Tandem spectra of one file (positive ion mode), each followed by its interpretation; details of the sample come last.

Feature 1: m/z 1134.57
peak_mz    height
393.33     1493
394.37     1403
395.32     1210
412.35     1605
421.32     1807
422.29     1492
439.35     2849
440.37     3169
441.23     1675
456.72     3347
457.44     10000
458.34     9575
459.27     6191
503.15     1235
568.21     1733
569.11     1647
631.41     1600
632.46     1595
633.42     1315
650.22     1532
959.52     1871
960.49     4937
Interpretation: Ion formula probably C54H88NO24+. This spectrum alone may not be enough to confirm it. Elutes at 1678 s. CE 35.

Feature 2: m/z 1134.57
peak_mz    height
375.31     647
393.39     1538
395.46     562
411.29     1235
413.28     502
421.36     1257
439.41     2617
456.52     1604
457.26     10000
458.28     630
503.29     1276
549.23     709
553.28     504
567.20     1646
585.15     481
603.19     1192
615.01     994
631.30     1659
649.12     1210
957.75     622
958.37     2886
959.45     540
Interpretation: Ion formula probably C54H88NO24+. This spectrum alone may not be enough to confirm it. Elutes at 1679 s. CE 35.

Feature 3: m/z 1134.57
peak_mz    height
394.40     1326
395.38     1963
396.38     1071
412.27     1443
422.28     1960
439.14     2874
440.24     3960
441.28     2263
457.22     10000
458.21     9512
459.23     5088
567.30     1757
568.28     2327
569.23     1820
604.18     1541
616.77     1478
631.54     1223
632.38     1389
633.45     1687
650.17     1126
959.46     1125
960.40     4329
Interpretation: Ion formula probably C54H88NO24+. This spectrum alone may not be enough to confirm it. Elutes at 1680 s. CE 35.

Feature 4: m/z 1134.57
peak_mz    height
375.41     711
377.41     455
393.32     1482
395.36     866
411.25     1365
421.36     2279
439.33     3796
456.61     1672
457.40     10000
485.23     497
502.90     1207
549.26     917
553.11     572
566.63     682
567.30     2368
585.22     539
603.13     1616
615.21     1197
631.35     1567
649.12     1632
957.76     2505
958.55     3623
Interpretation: Ion formula probably C54H88NO24+. This spectrum alone may not be enough to confirm it. Elutes at 1681 s. CE 35.

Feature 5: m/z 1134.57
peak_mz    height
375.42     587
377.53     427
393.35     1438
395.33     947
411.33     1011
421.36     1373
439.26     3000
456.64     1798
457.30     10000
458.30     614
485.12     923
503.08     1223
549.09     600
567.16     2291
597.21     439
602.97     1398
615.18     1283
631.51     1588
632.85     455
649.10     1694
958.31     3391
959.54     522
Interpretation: Ion formula probably C54H88NO24+. This spectrum alone may not be enough to confirm it. Elutes at 1682 s. CE 35.
Structure candidates for C54H84O24 [M+NH4]+, most likely first: CC1(C)CCC2(C(=O)OC3OC(COC4OC(CO)C(O)C(O)C4O)C(O)C(OC4OC(COC(=O)CC(C)(O)CC(=O)O)C(O)C(O)C4O)C3O)CCC3(C)C(=CCC4C5(C)CCC(O)C(C)(C(=O)O)C5CCC43C)C2C1 (0.12); CC1(C)CCC2(C(=O)OC3OC(COC4OC(COC(=O)CC(C)(O)CC(=O)O)C(O)C(O)C4O)C(O)C(OC4OC(CO)C(O)C(O)C4O)C3O)CCC3(C)C(=CCC4C5(C)CCC(O)C(C)(C(=O)O)C5CCC43C)C2C1 (0.05); CC1(C)CCC2(C(=O)OC3OC(COC4OC(COC(=O)CC(C)(O)CC(=O)O)C(O)C(O)C4O)C(O)C(O)C3O)CCC3(C)C(=CCC4C5(C)CCC(OC6OC(CO)C(O)C(O)C6O)C(C)(C(=O)O)C5CCC43C)C2C1 (0.03); other (0.80)

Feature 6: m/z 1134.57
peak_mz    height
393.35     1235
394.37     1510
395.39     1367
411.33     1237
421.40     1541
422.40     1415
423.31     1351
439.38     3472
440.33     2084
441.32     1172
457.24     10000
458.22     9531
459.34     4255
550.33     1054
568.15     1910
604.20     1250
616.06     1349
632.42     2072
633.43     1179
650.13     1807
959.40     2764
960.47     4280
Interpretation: Ion formula probably C54H88NO24+. This spectrum alone may not be enough to confirm it. Elutes at 1682 s. CE 35.

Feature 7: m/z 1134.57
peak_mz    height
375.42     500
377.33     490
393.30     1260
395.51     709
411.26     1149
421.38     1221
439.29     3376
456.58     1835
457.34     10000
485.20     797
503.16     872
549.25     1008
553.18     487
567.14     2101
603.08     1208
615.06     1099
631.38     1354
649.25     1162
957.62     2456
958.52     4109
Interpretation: Ion formula probably C54H88NO24+. This spectrum alone may not be enough to confirm it. Elutes at 1683 s. CE 35.

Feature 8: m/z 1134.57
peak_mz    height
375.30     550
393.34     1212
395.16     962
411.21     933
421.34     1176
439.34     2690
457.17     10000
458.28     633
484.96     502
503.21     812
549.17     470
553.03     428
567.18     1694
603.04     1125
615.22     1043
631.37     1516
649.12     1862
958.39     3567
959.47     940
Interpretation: Ion formula probably C54H88NO24+. This spectrum alone may not be enough to confirm it. Elutes at 1683 s. CE 35.
Structure candidates for C54H84O24 [M+NH4]+, most likely first: CC1(C)CCC2(C(=O)OC3OC(COC4OC(CO)C(O)C(O)C4O)C(O)C(OC4OC(COC(=O)CC(C)(O)CC(=O)O)C(O)C(O)C4O)C3O)CCC3(C)C(=CCC4C5(C)CCC(O)C(C)(C(=O)O)C5CCC43C)C2C1 (0.12); CC1(C)CCC2(C(=O)OC3OC(COC4OC(COC(=O)CC(C)(O)CC(=O)O)C(O)C(O)C4O)C(O)C(OC4OC(CO)C(O)C(O)C4O)C3O)CCC3(C)C(=CCC4C5(C)CCC(O)C(C)(C(=O)O)C5CCC43C)C2C1 (0.05); CC1(C)CCC2(C(=O)OC3OC(COC4OC(COC(=O)CC(C)(O)CC(=O)O)C(O)C(O)C4O)C(O)C(O)C3O)CCC3(C)C(=CCC4C5(C)CCC(OC6OC(CO)C(O)C(O)C6O)C(C)(C(=O)O)C5CCC43C)C2C1 (0.03); other (0.80)

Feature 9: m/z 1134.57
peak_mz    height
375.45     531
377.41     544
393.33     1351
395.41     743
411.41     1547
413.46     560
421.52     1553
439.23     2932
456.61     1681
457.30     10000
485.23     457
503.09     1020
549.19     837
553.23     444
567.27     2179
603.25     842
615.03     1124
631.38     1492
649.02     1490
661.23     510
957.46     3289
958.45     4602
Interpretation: Ion formula probably C54H88NO24+. This spectrum alone may not be enough to confirm it. Elutes at 1685 s. CE 35.

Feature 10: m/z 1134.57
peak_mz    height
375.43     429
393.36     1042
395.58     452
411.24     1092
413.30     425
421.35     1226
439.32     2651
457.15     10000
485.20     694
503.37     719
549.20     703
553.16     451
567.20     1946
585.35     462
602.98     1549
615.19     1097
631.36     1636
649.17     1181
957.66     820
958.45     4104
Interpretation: Ion formula probably C54H88NO24+. This spectrum alone may not be enough to confirm it. Elutes at 1686 s. CE 35.

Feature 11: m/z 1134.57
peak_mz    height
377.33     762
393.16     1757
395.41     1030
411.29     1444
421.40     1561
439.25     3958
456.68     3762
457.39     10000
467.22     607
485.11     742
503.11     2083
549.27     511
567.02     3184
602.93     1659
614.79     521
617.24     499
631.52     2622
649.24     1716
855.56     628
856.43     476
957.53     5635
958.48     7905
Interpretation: Ion formula probably C54H88NO24+. This spectrum alone may not be enough to confirm it. Elutes at 1687 s. CE 35.

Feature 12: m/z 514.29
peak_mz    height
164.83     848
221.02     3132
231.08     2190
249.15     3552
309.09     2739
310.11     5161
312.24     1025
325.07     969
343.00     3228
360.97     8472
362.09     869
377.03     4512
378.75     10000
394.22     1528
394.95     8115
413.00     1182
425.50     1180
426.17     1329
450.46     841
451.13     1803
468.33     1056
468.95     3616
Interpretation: Ion formula probably C23H40N5O8+. This spectrum alone may not be enough to confirm it. Elutes at 1689 s. CE 35.

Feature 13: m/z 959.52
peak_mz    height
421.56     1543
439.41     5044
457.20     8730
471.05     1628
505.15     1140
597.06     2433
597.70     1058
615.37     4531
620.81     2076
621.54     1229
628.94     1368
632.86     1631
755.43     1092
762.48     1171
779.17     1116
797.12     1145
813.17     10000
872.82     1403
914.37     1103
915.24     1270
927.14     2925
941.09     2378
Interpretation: Ion formula probably C48H79O19+. This spectrum alone may not be enough to confirm it. Elutes at 1716 s. CE 35.

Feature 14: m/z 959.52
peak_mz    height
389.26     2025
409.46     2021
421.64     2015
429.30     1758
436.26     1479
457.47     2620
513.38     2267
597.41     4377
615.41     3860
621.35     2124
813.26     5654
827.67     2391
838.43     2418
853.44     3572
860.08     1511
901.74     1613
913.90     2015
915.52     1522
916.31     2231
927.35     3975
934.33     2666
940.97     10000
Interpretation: Ion formula probably C48H79O19+. This spectrum alone may not be enough to confirm it. Elutes at 1721 s. CE 35.

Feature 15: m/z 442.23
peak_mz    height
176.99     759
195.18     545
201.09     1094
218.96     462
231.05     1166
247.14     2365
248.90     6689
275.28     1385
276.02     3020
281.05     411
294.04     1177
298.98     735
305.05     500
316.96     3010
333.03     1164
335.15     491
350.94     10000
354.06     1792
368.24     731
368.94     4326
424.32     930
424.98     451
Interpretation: Ion formula probably C19H32N5O7+. This spectrum alone may not be enough to confirm it. Elutes at 1733 s. CE 35.

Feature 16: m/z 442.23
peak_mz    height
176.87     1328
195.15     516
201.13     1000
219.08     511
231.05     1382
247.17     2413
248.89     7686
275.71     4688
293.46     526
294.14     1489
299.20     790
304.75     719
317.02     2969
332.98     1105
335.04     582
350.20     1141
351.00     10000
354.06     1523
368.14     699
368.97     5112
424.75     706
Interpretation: Ion formula probably C19H32N5O7+. This spectrum alone may not be enough to confirm it. Elutes at 1735 s. CE 35.

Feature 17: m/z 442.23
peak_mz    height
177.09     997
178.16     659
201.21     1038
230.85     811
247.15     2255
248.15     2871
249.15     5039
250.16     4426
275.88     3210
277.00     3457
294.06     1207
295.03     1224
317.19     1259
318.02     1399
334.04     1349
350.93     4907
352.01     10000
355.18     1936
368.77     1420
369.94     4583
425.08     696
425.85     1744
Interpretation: Ion formula probably C19H32N5O7+. This spectrum alone may not be enough to confirm it. Elutes at 1735 s. CE 35.

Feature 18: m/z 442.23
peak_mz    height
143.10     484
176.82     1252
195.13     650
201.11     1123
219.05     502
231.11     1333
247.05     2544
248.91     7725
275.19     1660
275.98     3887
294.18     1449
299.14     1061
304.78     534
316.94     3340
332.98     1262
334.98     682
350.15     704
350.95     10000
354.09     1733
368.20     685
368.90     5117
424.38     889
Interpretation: Ion formula probably C19H32N5O7+. This spectrum alone may not be enough to confirm it. Elutes at 1736 s. CE 35.

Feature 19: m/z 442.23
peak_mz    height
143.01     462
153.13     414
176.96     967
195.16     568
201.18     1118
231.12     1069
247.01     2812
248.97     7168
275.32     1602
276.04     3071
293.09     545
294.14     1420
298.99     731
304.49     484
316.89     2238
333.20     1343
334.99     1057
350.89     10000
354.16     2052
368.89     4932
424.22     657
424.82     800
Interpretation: Ion formula probably C19H32N5O7+. This spectrum alone may not be enough to confirm it. Elutes at 1738 s. CE 35.

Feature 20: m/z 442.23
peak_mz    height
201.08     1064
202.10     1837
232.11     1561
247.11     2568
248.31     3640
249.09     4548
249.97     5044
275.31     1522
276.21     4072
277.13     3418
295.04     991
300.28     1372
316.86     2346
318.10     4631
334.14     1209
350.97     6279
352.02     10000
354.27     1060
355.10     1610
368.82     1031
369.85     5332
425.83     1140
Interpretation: Ion formula probably C19H32N5O7+. This spectrum alone may not be enough to confirm it. Elutes at 1739 s. CE 35.

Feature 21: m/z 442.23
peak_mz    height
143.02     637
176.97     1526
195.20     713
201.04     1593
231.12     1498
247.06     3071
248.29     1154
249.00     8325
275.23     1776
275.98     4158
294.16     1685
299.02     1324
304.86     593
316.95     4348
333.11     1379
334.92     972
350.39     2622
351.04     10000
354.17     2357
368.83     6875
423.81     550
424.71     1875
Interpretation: Ion formula probably C19H32N5O7+. This spectrum alone may not be enough to confirm it. Elutes at 1740 s. CE 35.

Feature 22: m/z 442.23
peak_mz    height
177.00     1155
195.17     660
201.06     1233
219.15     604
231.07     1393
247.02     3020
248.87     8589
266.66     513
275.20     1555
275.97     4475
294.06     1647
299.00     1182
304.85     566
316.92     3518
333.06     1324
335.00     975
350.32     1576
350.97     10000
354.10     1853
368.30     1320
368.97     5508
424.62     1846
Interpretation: Ion formula probably C19H32N5O7+. This spectrum alone may not be enough to confirm it. Elutes at 1742 s. CE 35.

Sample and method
Listed for the study as a whole: Medicago truncatula, blank sample
Acquired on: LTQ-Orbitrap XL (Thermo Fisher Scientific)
Sample metadata: organism: Medicago truncatula; treatment: Unlabeled; tissue: shoot; cultivar: Jemalong A17
Dataset: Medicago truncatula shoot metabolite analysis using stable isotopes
